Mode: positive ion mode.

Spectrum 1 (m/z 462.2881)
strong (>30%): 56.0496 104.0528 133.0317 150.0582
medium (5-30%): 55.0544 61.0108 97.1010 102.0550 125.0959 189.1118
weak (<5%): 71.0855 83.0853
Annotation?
Tentative composition C23H44NO6S+. RT 4.6 min.

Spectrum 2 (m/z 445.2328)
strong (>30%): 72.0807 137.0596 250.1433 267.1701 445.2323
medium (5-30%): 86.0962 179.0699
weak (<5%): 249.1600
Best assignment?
Tentatively JBIR-94, COc1cc(CCC(=O)NCCCCNC(=O)CCc2ccc(O)c(OC)c2)ccc1O (C24H32N2O6, [M+H]+). Likely class: Phenols. RT 4.6 min.
Possible structures for C24H32N2O6 [M+H]+ (probability): JBIR-94, COc1cc(CCC(=O)NCCCCNC(=O)CCc2ccc(O)c(OC)c2)ccc1O: 0.69; other: 0.31

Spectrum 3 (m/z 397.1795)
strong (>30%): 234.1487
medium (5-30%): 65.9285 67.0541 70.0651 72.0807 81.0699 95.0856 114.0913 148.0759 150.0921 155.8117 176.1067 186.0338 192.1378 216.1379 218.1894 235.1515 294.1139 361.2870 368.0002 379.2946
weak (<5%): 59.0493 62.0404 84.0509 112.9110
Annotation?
Tentative composition C19H29N2O5S+. A better scan would help confirm this. RT 4.7 min.

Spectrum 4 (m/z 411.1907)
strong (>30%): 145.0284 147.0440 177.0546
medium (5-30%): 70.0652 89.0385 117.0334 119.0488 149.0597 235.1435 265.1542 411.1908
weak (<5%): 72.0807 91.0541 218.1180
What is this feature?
Likely COc1cc(C=CC(=O)NCCCCNC(=O)C=Cc2ccc(O)cc2)ccc1O (C23H26N2O5, [M+H]+). Likely class: Cinnamic acids and derivatives. RT 4.7 min.
Possible structures for C23H26N2O5 [M+H]+ (probability): COc1cc(C=CC(=O)NCCCCNC(=O)C=Cc2ccc(O)cc2)ccc1O: 0.73; Coumaroyl feruloylputrescine, COc1cc(C=CC(=O)N(CCCCN)C(=O)C=Cc2ccc(O)cc2)ccc1O: 0.04; other: 0.23

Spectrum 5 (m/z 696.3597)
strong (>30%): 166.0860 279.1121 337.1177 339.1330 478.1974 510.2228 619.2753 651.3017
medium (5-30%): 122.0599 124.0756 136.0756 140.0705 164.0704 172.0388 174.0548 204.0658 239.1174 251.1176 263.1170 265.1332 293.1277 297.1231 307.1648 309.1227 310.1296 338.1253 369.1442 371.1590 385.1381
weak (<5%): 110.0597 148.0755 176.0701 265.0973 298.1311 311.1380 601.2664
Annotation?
Precursor loses C2H7N to 651.3017. Fragments with one fitting formula: 140.0705 C7H10NO2+, 136.0756 C8H10NO+, 124.0756 C7H10NO+, 122.0599 C7H8NO+. RT 4.6 min.

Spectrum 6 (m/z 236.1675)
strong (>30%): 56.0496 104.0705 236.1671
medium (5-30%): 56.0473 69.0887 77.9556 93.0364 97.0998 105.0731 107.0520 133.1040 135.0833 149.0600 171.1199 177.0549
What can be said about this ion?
Fragments with one fitting formula: 104.0705 C4H10NO2+. Tentative formulas, best first: C11H26NO2S+ 0.77. The first would be C11H25NO2S as [M+H]+. RT 4.7 min.

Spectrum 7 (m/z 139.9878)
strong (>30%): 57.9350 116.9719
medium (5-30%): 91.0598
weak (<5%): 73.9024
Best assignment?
Likely inorganic or metal-containing ion. A better scan would help confirm this. RT 4.6 min.

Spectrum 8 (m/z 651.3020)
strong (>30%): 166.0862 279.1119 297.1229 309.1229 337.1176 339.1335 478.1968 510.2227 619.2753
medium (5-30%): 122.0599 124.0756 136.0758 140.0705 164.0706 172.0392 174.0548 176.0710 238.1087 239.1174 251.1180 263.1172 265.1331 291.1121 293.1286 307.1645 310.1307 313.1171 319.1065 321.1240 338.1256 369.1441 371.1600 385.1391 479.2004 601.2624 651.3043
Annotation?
Precursor loses CH4O to 619.2753. C34H43N4O9+; most likely C34H42N4O9 as [M+H]+. No structure assigned. RT 4.6 min.
Possible structures for C34H42N4O9 [M+H]+ (probability): COC(=O)C1C(=O)c2c([nH]c(CC3NC(=O)C(C)=C3CCO)c2C)C1c1[nH]c(CC2NC(=O)C(CCO)=C2C)c(C)c1CCC(=O)O (in silico): 0.06; COC(=O)C1C(=O)c2c([nH]c(Cc3[nH]c(C=O)c(C)c3CCO)c2C)C1c1[nH]c(CC2NC(=O)C(CO)C2C)c(C)c1CCC(=O)O (in silico): 0.04; other: 0.90

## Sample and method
Sample origin: Mus musculus
Instrument: Q Exactive
Extract: 70% methanol
Material: feces
Genotype: wild type
Title: BAAT knockout mouse metabolome
MassIVE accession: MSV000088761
